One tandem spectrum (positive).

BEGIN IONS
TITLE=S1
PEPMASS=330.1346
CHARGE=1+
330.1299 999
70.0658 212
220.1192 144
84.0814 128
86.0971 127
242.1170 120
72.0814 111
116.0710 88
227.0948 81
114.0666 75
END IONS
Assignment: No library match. No formula scored well. Small ions: 116.0710 C5H10NO2+, 114.0666 C4H8N3O+, 86.0971 C5H12N+, 84.0814 C5H10N+, 72.0814 C4H10N+, 70.0658 C4H8N+. Elutes at 0.6 min.

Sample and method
Organism or sample type: Homo sapiens
Mass spectrometer: Q Exactive
Sample: extract: methanol-water (1:1); clinical group: rheumatoid arthritis; method: C18 reverse phase, ESI positive, Q Exactive; material: feces; time: visit T1; treatment: anti-inflammatory diet
Project: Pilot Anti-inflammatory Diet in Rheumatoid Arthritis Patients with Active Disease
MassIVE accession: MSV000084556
